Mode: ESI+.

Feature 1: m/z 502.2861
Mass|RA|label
60.045|3.51|
70.065|39.06|C4H8N+
72.081|87.50|C4H10N+
74.060|9.93|C3H8NO+
86.096|8.62|C5H12N+
89.060|7.74|C4H9O2+
114.092|3.55|
116.071|86.87|C5H10NO2+
128.107|3.08|
130.050|5.38|C5H8NO3+
159.113|100.00|C7H15N2O2+
173.128|13.87|C8H17N2O2+
187.108|77.64|C8H15N2O3+
199.107|6.01|C9H15N2O3+
201.123|48.34|C9H17N2O3+
215.139|2.90|
217.118|56.05|C9H17N2O4+
227.103|5.47|C10H15N2O4+
229.154|20.45|C11H21N2O3+
238.104|6.81|C7H16N3O6+
241.155|7.75|C12H21N2O3+
270.145|4.90|C12H20N3O4+
286.176|32.86|C13H24N3O4+
288.154|6.07|
298.175|6.40|C14H24N3O4+
349.184|6.49|
369.213|6.65|C17H29N4O5+ (C5H11NO3 lost)
387.224|23.94|C17H31N4O6+ (C5H9NO2 lost)
Which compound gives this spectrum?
[M+H]+ of C22H39N5O8; a weak lead is CC(C)C(NC(=O)C(N)CO)C(=O)NC(C(=O)NC(C(=O)N1CCCC1C(=O)O)C(C)O)C(C)C or something close to it. Likely class: Carboxylic acids and derivatives. Eluted at 1.9 min.
Candidates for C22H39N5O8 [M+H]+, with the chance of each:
CC(C)C(NC(=O)C(N)CO)C(=O)NC(C(=O)NC(C(=O)N1CCCC1C(=O)O)C(C)O)C(C)C 0.16
something else 0.84

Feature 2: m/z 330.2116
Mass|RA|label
59.050|5.35|C3H7O+
70.065|16.27|C4H8N+
72.081|4.74|C4H10N+
74.060|4.56|C3H8NO+
84.081|6.81|C5H10N+
86.096|13.00|C5H12N+
87.044|100.00|C4H7O2+
89.060|41.99|C4H9O2+
101.071|9.43|
103.075|5.16|C5H11O2+
116.071|59.91|C5H10NO2+
121.086|7.34|C5H13O3+
129.102|4.29|
131.070|20.21|C6H11O3+ (C7H21NO5 lost)
133.086|23.28|
142.123|3.07|
143.118|2.95|
154.086|13.73|C8H12NO2+ (C5H20O6 lost)
163.096|7.23|C7H15O4+ (C6H17NO4 lost)
175.096|24.17|C8H15O4+ (C5H17NO4 lost)
177.050|4.98|
177.112|5.44|C8H17O4+ (C5H15NO4 lost)
187.144|52.25|
195.123|7.68|C8H19O5+ (C5H13NO3 lost)
207.123|9.86|
215.139|9.31|
239.149|10.89|C10H23O6+ (C3H9NO2 lost)
263.148|4.67|C12H23O6+ (CH9NO2 lost)
Which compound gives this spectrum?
Ion formula probably C13H32NO8+. Another ion of the same compound would help confirm this. Eluted at 1.7 min.

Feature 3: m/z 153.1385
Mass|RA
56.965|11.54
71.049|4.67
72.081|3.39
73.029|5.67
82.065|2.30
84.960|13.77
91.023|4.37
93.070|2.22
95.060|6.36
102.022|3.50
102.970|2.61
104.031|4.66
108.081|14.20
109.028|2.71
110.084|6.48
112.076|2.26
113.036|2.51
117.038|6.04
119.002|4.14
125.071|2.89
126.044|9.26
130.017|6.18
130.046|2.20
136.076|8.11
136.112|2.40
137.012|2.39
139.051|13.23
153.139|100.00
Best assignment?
Ion formula probably C9H17N2+. Eluted at 1.8 min.

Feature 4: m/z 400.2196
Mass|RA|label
70.065|87.21|
72.081|24.74|
73.029|42.14|C3H5O2+
82.065|33.62|
84.044|13.02|
84.081|66.85|
86.096|53.03|
87.044|22.08|C4H7O2+
89.060|54.59|C4H9O2+
99.044|8.37|C5H7O2+
103.039|63.53|C4H7O3+
116.071|59.62|
133.086|38.43|
135.003|13.43|
178.050|18.69|C9H8NO3+
179.118|12.92|
180.102|40.84|C10H14NO2+
187.108|62.55|
187.144|66.06|
195.149|41.16|
207.112|7.62|
215.139|100.00|
225.123|14.54|
229.154|20.03|
241.155|37.92|
286.176|14.59|
339.191|16.08|
356.218|13.17|
Annotation?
Ion formula probably C16H34NO10+. This scan alone may not settle the call. Eluted at 1.8 min.

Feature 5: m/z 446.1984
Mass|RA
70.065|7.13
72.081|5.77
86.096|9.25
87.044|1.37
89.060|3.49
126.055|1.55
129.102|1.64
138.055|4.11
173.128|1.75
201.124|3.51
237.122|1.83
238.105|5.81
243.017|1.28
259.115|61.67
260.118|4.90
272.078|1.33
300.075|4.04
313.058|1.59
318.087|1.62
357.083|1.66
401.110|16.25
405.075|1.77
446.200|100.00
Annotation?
Low-mass fragments fit 138.055 C7H8NO2+, 89.060 C4H9O2+, 86.096 C5H12N+, 72.081 C4H10N+, 70.065 C4H8N+. Eluted at 1.8 min.

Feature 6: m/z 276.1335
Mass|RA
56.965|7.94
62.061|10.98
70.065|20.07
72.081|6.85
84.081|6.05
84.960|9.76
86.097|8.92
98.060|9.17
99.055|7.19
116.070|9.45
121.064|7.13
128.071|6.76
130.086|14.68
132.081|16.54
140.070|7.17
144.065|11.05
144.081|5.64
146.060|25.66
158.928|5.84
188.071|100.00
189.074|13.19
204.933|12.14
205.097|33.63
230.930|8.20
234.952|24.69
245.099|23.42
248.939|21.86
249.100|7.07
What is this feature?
Low-mass fragments fit 144.081 C10H10N+, 144.065 C6H10NO3+, 132.081 C9H10N+, 130.086 C6H12NO2+, 128.071 C6H10NO2+, 116.070 C5H10NO2+, 99.055 C4H7N2O+, 86.097 C5H12N+, 84.081 C5H10N+, 72.081 C4H10N+, 70.065 C4H8N+, 62.061 C2H8NO+. Commonly read as 70.065 (proline immonium), though other structures fit. Eluted at 1.8 min.

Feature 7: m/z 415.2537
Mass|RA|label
59.050|2.93|
70.065|55.52|C4H8N+
72.081|13.29|C4H10N+
73.029|6.05|C3H5O2+
74.097|6.53|C4H12N+
86.097|19.79|C5H12N+
87.044|17.27|C4H7O2+
89.060|100.00|C4H9O2+
103.039|48.97|C4H7O3+
103.075|4.80|C5H11O2+
116.071|7.54|C5H10NO2+
119.086|2.65|
133.086|47.46|
147.065|5.21|C6H11O4+
154.085|2.74|
171.113|7.43|C8H15N2O2+
177.112|9.01|C8H17O4+
183.149|16.28|C10H19N2O+
203.103|2.74|
206.118|7.76|C12H16NO2+
211.144|14.04|C11H19N2O2+
213.160|2.70|
215.139|7.05|C10H19N2O3+
217.118|4.87|C9H17N2O4+ (C10H18N2O2 lost)
229.154|13.60|C11H21N2O3+ (C8H14N2O3 lost)
245.113|4.69|C10H17N2O5+ (C9H18N2O lost)
353.179|2.78|
368.875|2.74|
What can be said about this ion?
C19H35N4O6+; most likely C19H34N4O6 as [M+H]+. No structure assigned. This scan alone may not settle the call. Eluted at 1.8 min.

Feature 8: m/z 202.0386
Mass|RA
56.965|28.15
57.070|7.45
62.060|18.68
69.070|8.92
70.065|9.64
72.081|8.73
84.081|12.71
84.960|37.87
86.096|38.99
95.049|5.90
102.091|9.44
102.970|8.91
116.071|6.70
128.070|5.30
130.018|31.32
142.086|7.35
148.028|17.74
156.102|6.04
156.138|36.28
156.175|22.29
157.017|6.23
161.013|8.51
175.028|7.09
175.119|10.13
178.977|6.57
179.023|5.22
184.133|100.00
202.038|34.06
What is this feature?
Low-mass fragments fit 95.049 C6H7O+, 70.065 C4H8N+, 69.070 C5H9+, 62.060 C2H8NO+, 57.070 C4H9+. Eluted at 1.8 min.

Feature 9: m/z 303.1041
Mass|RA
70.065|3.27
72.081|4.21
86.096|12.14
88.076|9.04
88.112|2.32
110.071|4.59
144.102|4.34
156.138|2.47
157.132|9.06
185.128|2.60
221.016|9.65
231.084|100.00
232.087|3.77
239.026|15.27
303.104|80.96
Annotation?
Low-mass fragments fit 88.076 C4H10NO+, 86.096 C5H12N+. Eluted at 1.9 min.

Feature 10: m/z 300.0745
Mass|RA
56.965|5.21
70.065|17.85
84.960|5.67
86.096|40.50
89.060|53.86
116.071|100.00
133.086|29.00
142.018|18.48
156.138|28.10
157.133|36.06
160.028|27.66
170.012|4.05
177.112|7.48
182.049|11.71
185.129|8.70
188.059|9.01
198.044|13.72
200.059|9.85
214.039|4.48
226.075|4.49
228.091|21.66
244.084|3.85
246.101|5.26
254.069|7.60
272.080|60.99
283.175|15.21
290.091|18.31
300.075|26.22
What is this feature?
Neutral losses: CO to 272.080. Low-mass fragments fit 116.071 C5H10NO2+, 89.060 C4H9O2+, 86.096 C5H12N+, 70.065 C4H8N+. Commonly read as 89.060 (polyethylene glycol unit), 86.096 (leucine or isoleucine immonium), 70.065 (proline immonium), though other structures fit. Formula candidates: C9H18NO8S+ 0.30; C12H15ClN3O4+ 0.17. Eluted at 1.9 min.

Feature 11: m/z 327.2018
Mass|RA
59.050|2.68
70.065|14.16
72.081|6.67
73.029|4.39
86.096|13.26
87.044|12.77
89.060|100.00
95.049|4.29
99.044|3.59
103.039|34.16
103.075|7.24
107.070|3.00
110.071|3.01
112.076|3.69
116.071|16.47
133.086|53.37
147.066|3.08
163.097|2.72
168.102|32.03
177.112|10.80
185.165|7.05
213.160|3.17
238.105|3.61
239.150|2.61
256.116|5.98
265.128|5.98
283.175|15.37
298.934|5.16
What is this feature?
Low-mass fragments fit 116.071 C5H10NO2+, 103.075 C5H11O2+, 103.039 C4H7O3+, 89.060 C4H9O2+, 87.044 C4H7O2+, 86.096 C5H12N+, 72.081 C4H10N+, 70.065 C4H8N+. Commonly read as 89.060 (polyethylene glycol unit), though other structures fit. Formula candidates: C15H27N4O4+ 0.15. Eluted at 1.7 min.

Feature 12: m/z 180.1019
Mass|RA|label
56.965|45.78|
69.034|17.61|C4H5O+ (C6H9NO lost)
70.065|26.03|C4H8N+ (C6H6O2 lost)
72.081|13.54|C4H10N+ (C6H4O2 lost)
73.029|10.97|C3H5O2+ (C7H9N lost)
84.081|40.48|C5H10N+ (C5H4O2 lost)
84.960|61.52|
86.096|31.23|
102.970|13.68|
106.065|14.78|C7H8N+ (C3H6O2 lost)
108.044|84.91|C6H6NO+ (C4H8O lost)
111.968|45.53|
112.076|28.59|C6H10NO+ (C4H4O lost)
120.081|15.45|C8H10N+ (C2H4O2 lost)
121.065|21.83|C8H9O+ (C2H5NO lost)
123.081|11.97|C8H11O+ (C2H3NO lost)
129.979|22.02|
134.060|35.40|C8H8NO+ (C2H6O lost)
134.097|20.25|C9H12N+ (CH2O2 lost)
138.091|18.43|C8H12NO+ (C2H2O lost)
152.071|84.67|C8H10NO2+ (C2H4 lost)
157.974|12.70|
161.958|20.37|
162.091|68.36|C10H12NO+ (H2O lost)
162.128|11.00|
174.985|71.68|
175.028|16.93|
180.102|100.00|C10H14NO2+ (precursor)
Best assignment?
C10H14NO2+; most likely C10H13NO2 as [M+H]+. No structure assigned. Eluted at 1.8 min.
Candidates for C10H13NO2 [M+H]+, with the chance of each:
phenacetin, CCOc1ccc(NC(C)=O)cc1 0.13
something else 0.87

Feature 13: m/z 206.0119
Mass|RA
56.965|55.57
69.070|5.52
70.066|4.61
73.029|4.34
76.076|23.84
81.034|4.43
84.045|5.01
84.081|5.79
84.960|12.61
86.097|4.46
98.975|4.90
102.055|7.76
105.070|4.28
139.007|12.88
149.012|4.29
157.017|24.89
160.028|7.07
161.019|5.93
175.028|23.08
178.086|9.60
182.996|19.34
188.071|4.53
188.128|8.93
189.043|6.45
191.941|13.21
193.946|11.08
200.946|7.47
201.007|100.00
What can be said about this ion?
Likely calcium adduct ion: CaC8H8NO3+. Eluted at 1.8 min.

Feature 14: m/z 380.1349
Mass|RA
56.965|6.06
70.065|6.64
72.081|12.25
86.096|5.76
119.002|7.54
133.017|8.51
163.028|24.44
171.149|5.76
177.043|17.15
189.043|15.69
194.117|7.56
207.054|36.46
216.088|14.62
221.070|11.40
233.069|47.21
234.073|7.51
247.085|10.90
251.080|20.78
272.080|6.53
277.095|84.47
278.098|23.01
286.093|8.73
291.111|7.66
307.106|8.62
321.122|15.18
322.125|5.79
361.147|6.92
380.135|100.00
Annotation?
Low-mass fragments fit 86.096 C5H12N+, 72.081 C4H10N+, 70.065 C4H8N+. Eluted at 1.8 min.

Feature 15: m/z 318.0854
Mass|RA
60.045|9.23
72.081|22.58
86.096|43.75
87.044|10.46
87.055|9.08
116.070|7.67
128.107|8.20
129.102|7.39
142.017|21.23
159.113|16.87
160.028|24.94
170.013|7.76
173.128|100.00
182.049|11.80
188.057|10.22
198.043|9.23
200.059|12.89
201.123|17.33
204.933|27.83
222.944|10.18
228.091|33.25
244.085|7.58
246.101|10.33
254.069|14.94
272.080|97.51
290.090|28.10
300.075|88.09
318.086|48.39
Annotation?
Neutral losses: H2O to 300.075, CO to 290.090, CH2O2 to 272.080, CH2O2 + H2O to 254.069. Low-mass fragments fit 159.113 C7H15N2O2+, 128.107 C7H14NO+, 116.070 C5H10NO2+, 87.055 C3H7N2O+, 87.044 C4H7O2+, 86.096 C5H12N+, 72.081 C4H10N+, 60.045 C2H6NO+. Commonly read as 86.096 (leucine or isoleucine immonium), though other structures fit. Formula candidates: C12H17ClN3O5+ 0.30. Eluted at 1.7 min.

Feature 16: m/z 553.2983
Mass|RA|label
70.065|80.86|C4H8N+
74.060|9.47|C3H8NO+
98.060|4.21|C5H8NO+
116.071|25.02|C5H10NO2+
126.055|14.28|C6H8NO2+
136.075|4.36|C8H10NO+
167.118|3.80|
171.113|13.73|C8H15N2O2+
195.113|13.21|C10H15N2O2+
199.108|34.69|C9H15N2O3+
217.119|8.63|
227.102|3.31|
227.202|7.95|C14H27O2+
240.136|3.85|
252.135|3.53|
278.150|8.72|C14H20N3O3+
296.160|29.32|C14H22N3O4+
314.170|17.55|
393.214|10.55|C19H29N4O5+ (C6H12N2O3 lost)
411.224|100.00|C19H31N4O6+ (C6H10N2O2 lost)
412.228|10.64|
438.237|2.83|
What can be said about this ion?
Ion formula probably C25H41N6O8+. Eluted at 1.8 min.

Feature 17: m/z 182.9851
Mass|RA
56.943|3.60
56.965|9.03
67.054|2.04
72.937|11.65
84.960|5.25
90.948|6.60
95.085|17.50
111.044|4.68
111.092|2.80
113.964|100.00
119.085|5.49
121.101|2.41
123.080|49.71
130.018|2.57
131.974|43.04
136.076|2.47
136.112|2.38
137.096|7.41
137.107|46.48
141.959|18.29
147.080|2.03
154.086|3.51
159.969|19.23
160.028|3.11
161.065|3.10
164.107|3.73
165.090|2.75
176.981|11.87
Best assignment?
Reads as inorganic or metal-containing ion. This scan alone may not settle the call. Eluted at 1.8 min.

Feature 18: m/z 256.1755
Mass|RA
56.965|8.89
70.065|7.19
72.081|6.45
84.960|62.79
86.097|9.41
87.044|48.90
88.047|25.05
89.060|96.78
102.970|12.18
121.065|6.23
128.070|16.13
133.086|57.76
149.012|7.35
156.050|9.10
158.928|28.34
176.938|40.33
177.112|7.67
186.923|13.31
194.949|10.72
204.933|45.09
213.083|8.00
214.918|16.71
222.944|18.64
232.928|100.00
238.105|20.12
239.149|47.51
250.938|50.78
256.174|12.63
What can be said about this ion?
Ion formula C10H26NO6+; adduct and structure open. Much of the strong signal is not assigned to this ion. Eluted at 1.8 min.

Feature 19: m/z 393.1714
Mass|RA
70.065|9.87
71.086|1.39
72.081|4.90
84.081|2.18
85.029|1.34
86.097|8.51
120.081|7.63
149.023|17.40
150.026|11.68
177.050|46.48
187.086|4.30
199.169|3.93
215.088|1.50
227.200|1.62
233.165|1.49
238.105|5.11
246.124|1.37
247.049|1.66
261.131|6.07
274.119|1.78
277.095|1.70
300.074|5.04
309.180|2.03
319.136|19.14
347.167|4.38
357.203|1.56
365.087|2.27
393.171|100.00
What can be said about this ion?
Low-mass fragments fit 120.081 C8H10N+, 86.097 C5H12N+, 72.081 C4H10N+, 70.065 C4H8N+. Commonly read as 120.081 (phenylalanine immonium), 86.097 (leucine or isoleucine immonium), 70.065 (proline immonium), though other structures fit. Eluted at 1.8 min.

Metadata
Organism or sample type: Homo sapiens
Instrument: Q Exactive
Study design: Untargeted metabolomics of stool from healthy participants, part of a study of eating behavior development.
Sample: extract: ethanol-water (9:1); material: stool; method: C18 RP-UHPLC, Q Exactive, positive mode; clinical group: healthy
Data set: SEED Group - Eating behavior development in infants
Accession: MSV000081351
